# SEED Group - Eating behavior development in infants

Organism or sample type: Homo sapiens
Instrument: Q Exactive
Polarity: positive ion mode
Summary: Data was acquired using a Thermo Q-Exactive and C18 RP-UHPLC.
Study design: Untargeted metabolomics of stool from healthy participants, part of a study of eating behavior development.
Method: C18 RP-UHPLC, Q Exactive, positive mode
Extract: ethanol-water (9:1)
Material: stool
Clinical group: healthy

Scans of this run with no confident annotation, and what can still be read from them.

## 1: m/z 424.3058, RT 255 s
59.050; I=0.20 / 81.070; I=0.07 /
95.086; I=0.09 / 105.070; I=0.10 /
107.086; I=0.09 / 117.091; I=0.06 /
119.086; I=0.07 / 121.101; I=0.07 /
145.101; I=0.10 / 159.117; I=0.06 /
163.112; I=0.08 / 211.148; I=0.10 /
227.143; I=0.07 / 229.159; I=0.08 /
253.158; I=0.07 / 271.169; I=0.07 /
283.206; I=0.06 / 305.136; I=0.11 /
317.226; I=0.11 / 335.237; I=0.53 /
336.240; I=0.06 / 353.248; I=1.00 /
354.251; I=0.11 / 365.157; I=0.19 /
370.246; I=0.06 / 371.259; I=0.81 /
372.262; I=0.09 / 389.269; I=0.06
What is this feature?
Likely 3-Dehydrocholic acid, CC(CCC(=O)O)C1CCC2C3C(O)CC4CC(=O)CCC4(C)C3CC(O)C12C or a close isomer (C24H38O5, [M+NH4]+). Likely class: Steroids and steroid derivatives. Estimated probability 0.84.
Peak formulas, by exact mass: 59.050 C3H7O+; 81.070 C6H9+; 95.086 C7H11+; 105.070 C8H9+; 107.086 C8H11+; 117.091 C6H13O2+; 119.086 C9H11+; 121.101 C9H13+; 145.101 C11H13+; 159.117 C12H15+; 163.112 C11H15O+; 211.148 C16H19+; 227.143 C16H19O+; 229.159 C16H21O+; 335.237 C24H31O+ loss of H11NO4; 353.248 C24H33O2+ loss of H9NO3; 371.259 C24H35O3+ loss of 2 H2O + NH3; 389.269 C24H37O4+ loss of H2O + NH3
Candidates for C24H38O5 [M+NH4]+, with the chance of each: 3-Dehydrocholic acid, CC(CCC(=O)O)C1CCC2C3C(O)CC4CC(=O)CCC4(C)C3CC(O)C12C (0.19); none of these (0.81)

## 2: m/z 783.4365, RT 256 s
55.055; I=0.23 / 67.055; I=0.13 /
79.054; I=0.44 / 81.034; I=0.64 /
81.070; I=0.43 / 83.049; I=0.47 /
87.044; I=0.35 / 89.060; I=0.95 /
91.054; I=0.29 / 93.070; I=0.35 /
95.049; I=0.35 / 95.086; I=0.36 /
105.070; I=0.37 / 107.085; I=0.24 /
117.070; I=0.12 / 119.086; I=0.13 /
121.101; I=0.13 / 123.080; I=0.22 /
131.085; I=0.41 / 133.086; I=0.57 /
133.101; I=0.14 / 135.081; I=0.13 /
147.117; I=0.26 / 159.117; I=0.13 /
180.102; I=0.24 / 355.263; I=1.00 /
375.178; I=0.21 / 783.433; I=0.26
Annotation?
Ion formula probably C35H68NaO17+. This ion alone may not settle the call. Estimated probability 0.72.
Peak formulas, by exact mass: 55.055 C4H7+; 67.055 C5H7+; 79.054 C6H7+; 81.034 C5H5O+; 81.070 C6H9+; 83.049 C5H7O+; 87.044 C4H7O2+; 89.060 C4H9O2+; 91.054 C7H7+; 93.070 C7H9+; 95.049 C6H7O+; 95.086 C7H11+; 105.070 C8H9+; 107.085 C8H11+; 117.070 C9H9+; 119.086 C9H11+; 121.101 C9H13+; 123.080 C8H11O+; 131.085 C10H11+; 135.081 C9H11O+; 147.117 C11H15+; 159.117 C12H15+; 355.263 C24H35O2+; 783.433 precursor

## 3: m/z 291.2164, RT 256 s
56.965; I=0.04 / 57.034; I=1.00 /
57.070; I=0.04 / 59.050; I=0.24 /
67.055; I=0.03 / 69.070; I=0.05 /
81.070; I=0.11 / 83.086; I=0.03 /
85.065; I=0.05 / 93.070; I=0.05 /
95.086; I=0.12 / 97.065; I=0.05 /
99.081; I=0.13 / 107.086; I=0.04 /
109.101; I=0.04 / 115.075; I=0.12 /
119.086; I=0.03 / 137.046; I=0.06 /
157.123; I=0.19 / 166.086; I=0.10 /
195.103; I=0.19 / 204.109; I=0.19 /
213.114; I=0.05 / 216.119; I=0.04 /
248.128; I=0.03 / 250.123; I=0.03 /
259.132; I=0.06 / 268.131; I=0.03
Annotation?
Ion C15H31O5+, likely [M+H]+ of C15H30O5; structure open. Estimated probability 0.79.
Peak formulas, by exact mass: 57.034 C3H5O+; 57.070 C4H9+; 59.050 C3H7O+; 69.070 C5H9+; 81.070 C6H9+; 85.065 C5H9O+; 93.070 C7H9+; 95.086 C7H11+; 97.065 C6H9O+; 99.081 C6H11O+; 115.075 C6H11O2+; 157.123 C9H17O2+
Candidates for C15H30O5 [M+H]+, with the chance of each: C=CCOCC(C)OCC(C)OCC(C)OCC(C)O (0.38); 2-[2-[2-(2-prop-2-enoxypropoxy)propoxy]propoxy]propan-1-ol, C=CCOC(C)COC(C)COC(C)COC(C)CO (0.23); C=CCOCC(CC)(CO)COCC(CC)(CO)CO (0.03); none of these (0.36)

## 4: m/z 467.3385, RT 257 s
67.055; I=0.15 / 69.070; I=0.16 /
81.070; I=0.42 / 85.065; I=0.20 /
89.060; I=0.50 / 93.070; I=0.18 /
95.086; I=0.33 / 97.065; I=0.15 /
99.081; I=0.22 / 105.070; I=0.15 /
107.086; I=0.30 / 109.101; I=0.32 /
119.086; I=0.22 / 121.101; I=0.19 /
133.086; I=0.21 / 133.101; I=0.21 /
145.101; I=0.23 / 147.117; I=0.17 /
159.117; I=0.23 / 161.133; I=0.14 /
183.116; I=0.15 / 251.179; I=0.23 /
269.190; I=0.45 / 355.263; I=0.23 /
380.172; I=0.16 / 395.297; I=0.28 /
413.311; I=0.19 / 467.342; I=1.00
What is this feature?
Fragments with one fitting formula: 161.133 C12H17+, 159.117 C12H15+, 147.117 C11H15+, 145.101 C11H13+, 121.101 C9H13+, 119.086 C9H11+, 109.101 C8H13+, 107.086 C8H11+, 105.070 C8H9+, 99.081 C6H11O+, 97.065 C6H9O+, 95.086 C7H11+, 93.070 C7H9+, 89.060 C4H9O2+, 85.065 C5H9O+, 81.070 C6H9+, 69.070 C5H9+, 67.055 C5H7+. Commonly read as 89.060 (polyethylene glycol unit), though other structures fit. Ranked ion formulas (unconfirmed): C27H47O6+ (score 0.11, explains 84%). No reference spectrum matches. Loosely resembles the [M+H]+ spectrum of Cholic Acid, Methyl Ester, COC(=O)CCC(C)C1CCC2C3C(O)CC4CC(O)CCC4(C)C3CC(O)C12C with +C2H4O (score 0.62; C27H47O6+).

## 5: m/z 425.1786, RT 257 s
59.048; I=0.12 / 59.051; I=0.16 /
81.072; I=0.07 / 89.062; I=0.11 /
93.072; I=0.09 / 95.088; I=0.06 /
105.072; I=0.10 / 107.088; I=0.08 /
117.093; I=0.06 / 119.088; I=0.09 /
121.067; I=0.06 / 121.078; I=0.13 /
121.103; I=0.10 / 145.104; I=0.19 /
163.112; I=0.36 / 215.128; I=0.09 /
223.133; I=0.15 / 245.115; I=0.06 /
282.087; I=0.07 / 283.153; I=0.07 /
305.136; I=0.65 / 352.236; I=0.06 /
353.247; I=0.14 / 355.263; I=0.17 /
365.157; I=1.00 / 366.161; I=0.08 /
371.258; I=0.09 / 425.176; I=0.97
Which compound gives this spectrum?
Ion C19H30NaO9+, likely [M+Na]+ of C19H30O9; structure open. A better scan would help confirm this. Estimated probability 0.91.
Peak formulas, by exact mass: 163.112 C11H15O+; 215.128 C11H19O4+; 223.133 C13H19O3+; 245.115 C13H18NaO3+; 305.136 C15H22NaO5+; 365.157 C17H26NaO7+ loss of C2H4O2; 425.176 precursor

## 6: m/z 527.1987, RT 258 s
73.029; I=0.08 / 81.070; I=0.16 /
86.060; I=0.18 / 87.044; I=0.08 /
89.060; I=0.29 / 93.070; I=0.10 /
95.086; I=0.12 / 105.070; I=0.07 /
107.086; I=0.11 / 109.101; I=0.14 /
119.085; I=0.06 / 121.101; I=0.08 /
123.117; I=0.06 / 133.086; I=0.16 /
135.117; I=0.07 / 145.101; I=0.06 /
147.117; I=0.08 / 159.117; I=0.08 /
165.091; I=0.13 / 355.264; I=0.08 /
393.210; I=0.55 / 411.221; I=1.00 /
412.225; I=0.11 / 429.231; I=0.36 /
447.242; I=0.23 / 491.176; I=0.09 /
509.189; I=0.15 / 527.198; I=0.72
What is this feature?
Precursor loses H2O to 509.189, SO3 to 447.242. Fragments with one fitting formula: 159.117 C12H15+, 147.117 C11H15+, 145.101 C11H13+, 135.117 C10H15+, 123.117 C9H15+, 121.101 C9H13+, 119.085 C9H11+, 109.101 C8H13+, 107.086 C8H11+, 105.070 C8H9+, 95.086 C7H11+, 93.070 C7H9+, 89.060 C4H9O2+, 87.044 C4H7O2+, 86.060 C4H8NO+, 81.070 C6H9+, 73.029 C3H5O2+. Commonly read as 89.060 (polyethylene glycol unit), though other structures fit. Ranked ion formulas (unconfirmed): C23H35N4O6S2+ (score 0.09, explains 93%). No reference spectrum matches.

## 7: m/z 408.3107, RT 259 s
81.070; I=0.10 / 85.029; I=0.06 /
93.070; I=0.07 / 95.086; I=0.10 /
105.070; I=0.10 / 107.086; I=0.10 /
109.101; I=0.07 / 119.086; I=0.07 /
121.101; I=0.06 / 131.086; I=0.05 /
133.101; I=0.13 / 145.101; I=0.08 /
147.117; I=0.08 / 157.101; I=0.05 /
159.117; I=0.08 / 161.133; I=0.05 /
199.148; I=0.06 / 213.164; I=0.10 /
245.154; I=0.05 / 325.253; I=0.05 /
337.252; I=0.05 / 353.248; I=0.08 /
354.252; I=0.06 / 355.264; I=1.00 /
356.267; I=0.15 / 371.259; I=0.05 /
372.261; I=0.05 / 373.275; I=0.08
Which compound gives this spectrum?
[M+NH4]+ of C24H38O4; a weak lead is 7alpha-hydroxy-3-oxo-5beta-cholan-24-oate, CC(CCC(=O)O)C1CCC2C3C(O)CC4CC(=O)CCC4(C)C3CCC12C or something close to it. Likely class: Steroids and steroid derivatives. Estimated probability 0.66.
Peak formulas, by exact mass: 81.070 C6H9+; 85.029 C4H5O2+; 93.070 C7H9+; 95.086 C7H11+; 105.070 C8H9+; 107.086 C8H11+; 109.101 C8H13+; 119.086 C9H11+; 121.101 C9H13+; 131.086 C10H11+; 145.101 C11H13+; 147.117 C11H15+; 157.101 C12H13+; 159.117 C12H15+; 161.133 C12H17+; 199.148 C15H19+; 213.164 C16H21+; 325.253 C23H33O+ loss of CH9NO3; 337.252 C24H33O+ loss of H9NO3; 355.264 C24H35O2+ loss of 2 H2O + NH3; 373.275 C24H37O3+ loss of H2O + NH3
Candidates for C24H38O4 [M+NH4]+, with the chance of each: Apocholic acid, CC(CCC(=O)O)C1CCC2=C3CCC4CC(O)CCC4(C)C3CC(O)C21C (0.30); 7alpha-hydroxy-3-oxo-5beta-cholan-24-oate, CC(CCC(=O)O)C1CCC2C3C(O)CC4CC(=O)CCC4(C)C3CCC12C (0.12); none of these (0.58)

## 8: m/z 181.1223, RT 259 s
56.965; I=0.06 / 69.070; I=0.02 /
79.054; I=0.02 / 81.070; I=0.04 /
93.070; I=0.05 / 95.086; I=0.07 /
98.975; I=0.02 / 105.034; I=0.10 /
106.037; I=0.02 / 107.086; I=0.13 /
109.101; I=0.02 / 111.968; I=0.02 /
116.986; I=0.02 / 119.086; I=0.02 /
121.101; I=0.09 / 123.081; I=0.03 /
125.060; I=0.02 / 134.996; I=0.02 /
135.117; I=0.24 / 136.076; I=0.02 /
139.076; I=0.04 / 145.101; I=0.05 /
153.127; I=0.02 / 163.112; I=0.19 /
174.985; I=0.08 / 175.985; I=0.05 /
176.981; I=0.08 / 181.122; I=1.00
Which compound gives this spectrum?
[M+H]+ of C11H16O2, probably Dihydroactinidiolide, CC1(C)CCCC2(C)OC(=O)C=C12. Likely class: Benzofurans. Estimated probability 0.79.
Peak formulas, by exact mass: 69.070 C5H9+; 79.054 C6H7+; 81.070 C6H9+; 93.070 C7H9+ loss of C4H8O2; 95.086 C7H11+ loss of C4H6O2; 107.086 C8H11+ loss of C3H6O2; 109.101 C8H13+ loss of C3H4O2; 119.086 C9H11+ loss of C2H6O2; 121.101 C9H13+ loss of C2H4O2; 123.081 C8H11O+ loss of C3H6O; 125.060 C7H9O2+ loss of C4H8; 135.117 C10H15+ loss of CH2O2; 139.076 C8H11O2+ loss of C3H6; 145.101 C11H13+ loss of 2 H2O; 153.127 C10H17O+ loss of CO; 163.112 C11H15O+ loss of H2O; 181.122 precursor
Candidates for C11H16O2 [M+H]+, with the chance of each: Dihydroactinidiolide, CC1(C)CCCC2(C)OC(=O)C=C12 (0.79); none of these (0.21)

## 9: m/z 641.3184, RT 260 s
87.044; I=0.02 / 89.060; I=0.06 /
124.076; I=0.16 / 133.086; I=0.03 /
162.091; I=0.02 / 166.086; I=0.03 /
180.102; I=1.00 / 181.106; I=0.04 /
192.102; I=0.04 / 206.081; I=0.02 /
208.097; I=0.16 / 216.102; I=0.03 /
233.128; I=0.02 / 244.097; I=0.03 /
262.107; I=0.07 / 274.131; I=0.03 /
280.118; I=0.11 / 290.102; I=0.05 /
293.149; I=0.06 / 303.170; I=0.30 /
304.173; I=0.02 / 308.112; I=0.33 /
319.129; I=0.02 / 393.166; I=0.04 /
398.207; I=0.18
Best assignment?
Ion formula probably C33H45N4O9+. This ion alone may not settle the call. Estimated probability 0.63.
Peak formulas, by exact mass: 124.076 C7H10NO+; 180.102 C10H14NO2+; 192.102 C11H14NO2+; 208.097 C11H14NO3+; 262.107 C14H16NO4+; 280.118 C14H18NO5+; 290.102 C15H16NO5+; 293.149 C15H21N2O4+; 303.170 C17H23N2O3+; 308.112 C15H18NO6+; 393.166 C19H25N2O7+; 398.207 C22H28N3O4+

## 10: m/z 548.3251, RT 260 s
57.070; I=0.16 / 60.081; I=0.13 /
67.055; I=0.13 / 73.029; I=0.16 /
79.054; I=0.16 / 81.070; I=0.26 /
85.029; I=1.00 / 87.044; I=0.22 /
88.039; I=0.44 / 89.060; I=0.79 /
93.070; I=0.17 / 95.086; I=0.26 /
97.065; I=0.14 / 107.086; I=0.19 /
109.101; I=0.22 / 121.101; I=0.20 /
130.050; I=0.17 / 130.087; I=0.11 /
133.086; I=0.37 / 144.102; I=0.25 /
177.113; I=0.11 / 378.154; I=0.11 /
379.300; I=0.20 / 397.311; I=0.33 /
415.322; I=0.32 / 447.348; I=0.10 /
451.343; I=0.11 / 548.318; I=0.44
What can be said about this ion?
Fragments with one fitting formula: 144.102 C7H14NO2+, 130.087 C6H12NO2+, 130.050 C5H8NO3+, 121.101 C9H13+, 109.101 C8H13+, 107.086 C8H11+, 97.065 C6H9O+, 95.086 C7H11+, 93.070 C7H9+, 89.060 C4H9O2+, 88.039 C3H6NO2+, 87.044 C4H7O2+, 85.029 C4H5O2+, 81.070 C6H9+, 79.054 C6H7+, 73.029 C3H5O2+, 67.055 C5H7+, 60.081 C3H10N+, 57.070 C4H9+. Commonly read as 89.060 (polyethylene glycol unit), 85.029 (the acylcarnitine marker), though other structures fit. No formula scored well. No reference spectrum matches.

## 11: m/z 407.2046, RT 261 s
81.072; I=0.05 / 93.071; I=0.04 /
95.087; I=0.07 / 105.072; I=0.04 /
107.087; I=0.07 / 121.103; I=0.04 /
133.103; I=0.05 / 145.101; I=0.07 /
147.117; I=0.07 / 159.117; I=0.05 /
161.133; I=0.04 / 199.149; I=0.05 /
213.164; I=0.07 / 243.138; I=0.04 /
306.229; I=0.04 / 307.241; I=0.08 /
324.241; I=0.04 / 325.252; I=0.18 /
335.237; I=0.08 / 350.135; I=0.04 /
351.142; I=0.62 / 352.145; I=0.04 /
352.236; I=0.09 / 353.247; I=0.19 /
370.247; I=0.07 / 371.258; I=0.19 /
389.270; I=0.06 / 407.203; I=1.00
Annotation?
Ion formula probably C20H32NaO7+. A better scan would help confirm this.

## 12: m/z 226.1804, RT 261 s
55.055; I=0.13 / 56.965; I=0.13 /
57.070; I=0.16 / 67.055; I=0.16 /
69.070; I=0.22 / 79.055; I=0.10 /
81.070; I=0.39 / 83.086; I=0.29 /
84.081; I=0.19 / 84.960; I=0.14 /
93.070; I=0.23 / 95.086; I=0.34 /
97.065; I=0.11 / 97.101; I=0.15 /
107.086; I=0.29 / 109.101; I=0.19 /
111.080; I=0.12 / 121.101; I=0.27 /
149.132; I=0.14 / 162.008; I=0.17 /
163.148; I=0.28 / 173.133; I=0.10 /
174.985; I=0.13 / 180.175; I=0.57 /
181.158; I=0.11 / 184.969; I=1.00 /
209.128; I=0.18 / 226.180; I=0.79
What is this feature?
The ion is C13H24NO2+. Estimated probability 1.00.
Peak formulas, by exact mass: 55.055 C4H7+; 57.070 C4H9+; 67.055 C5H7+; 69.070 C5H9+; 79.055 C6H7+; 81.070 C6H9+; 83.086 C6H11+; 84.081 C5H10N+; 93.070 C7H9+; 95.086 C7H11+; 97.065 C6H9O+; 97.101 C7H13+; 107.086 C8H11+; 109.101 C8H13+; 111.080 C7H11O+; 121.101 C9H13+; 149.132 C11H17+ loss of C2H7NO2; 163.148 C12H19+ loss of CH5NO2; 173.133 C13H17+ loss of 2 H2O + NH3; 180.175 C12H22N+ loss of CH2O2; 181.158 C12H21O+ loss of CH3NO; 226.180 precursor

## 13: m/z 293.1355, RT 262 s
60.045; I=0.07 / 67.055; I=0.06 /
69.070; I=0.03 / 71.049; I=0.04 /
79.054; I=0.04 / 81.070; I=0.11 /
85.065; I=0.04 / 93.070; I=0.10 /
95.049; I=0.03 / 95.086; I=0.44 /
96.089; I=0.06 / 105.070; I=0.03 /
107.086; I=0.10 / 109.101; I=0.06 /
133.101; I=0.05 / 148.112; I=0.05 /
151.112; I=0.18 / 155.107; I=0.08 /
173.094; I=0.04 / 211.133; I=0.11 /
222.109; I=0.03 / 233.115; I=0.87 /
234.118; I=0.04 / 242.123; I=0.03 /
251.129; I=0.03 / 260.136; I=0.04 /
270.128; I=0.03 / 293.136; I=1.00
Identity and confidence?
Ion formula probably C14H22NaO5+. Estimated probability 0.69.
Peak formulas, by exact mass: 67.055 C5H7+; 71.049 C4H7O+; 79.054 C6H7+; 81.070 C6H9+; 85.065 C5H9O+; 93.070 C7H9+; 95.086 C7H11+; 107.086 C8H11+; 109.101 C8H13+; 151.112 C10H15O+; 155.107 C9H15O2+; 173.094 C10H14NaO+; 211.133 C12H19O3+ loss of C2H3NaO2; 233.115 C12H18NaO3+ loss of C2H4O2; 293.136 precursor

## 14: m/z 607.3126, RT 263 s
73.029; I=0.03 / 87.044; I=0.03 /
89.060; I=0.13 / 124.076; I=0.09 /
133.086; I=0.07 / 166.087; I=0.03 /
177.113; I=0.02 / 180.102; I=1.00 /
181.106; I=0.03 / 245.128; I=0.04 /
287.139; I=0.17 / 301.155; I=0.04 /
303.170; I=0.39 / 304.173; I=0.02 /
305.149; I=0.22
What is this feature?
Ion formula probably C33H43N4O7+. Likely class: Tetrapyrroles and derivatives. Estimated probability 0.82.
Peak formulas, by exact mass: 124.076 C7H10NO+; 180.102 C10H14NO2+; 287.139 C16H19N2O3+; 301.155 C17H21N2O3+; 303.170 C17H23N2O3+; 305.149 C16H21N2O4+

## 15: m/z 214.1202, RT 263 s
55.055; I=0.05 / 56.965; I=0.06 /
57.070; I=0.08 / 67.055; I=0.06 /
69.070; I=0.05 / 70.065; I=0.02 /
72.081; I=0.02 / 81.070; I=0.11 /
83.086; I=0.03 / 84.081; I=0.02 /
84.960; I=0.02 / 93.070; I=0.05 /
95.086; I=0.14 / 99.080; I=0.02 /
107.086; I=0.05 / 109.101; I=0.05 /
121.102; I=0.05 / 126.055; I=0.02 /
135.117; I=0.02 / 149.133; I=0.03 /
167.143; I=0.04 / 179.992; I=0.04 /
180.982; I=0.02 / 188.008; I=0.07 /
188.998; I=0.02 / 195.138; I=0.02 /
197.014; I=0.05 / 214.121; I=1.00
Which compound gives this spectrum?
Tentatively DEET, CCN(CC)C(=O)c1cccc(C)c1 (C12H17NO, [M+Na]+). This ion alone may not settle the call. Estimated probability 0.53.
Peak formulas, by exact mass: 55.055 C4H7+; 57.070 C4H9+; 67.055 C5H7+; 69.070 C5H9+; 70.065 C4H8N+; 72.081 C4H10N+; 81.070 C6H9+; 83.086 C6H11+; 84.081 C5H10N+; 93.070 C7H9+; 95.086 C7H11+; 99.080 C6H11O+; 107.086 C8H11+; 109.101 C8H13+; 121.102 C9H13+ loss of C3H4NNaO; 135.117 C10H15+ loss of C2H2NNaO; 149.133 C11H17+ loss of CNNaO; 214.121 precursor
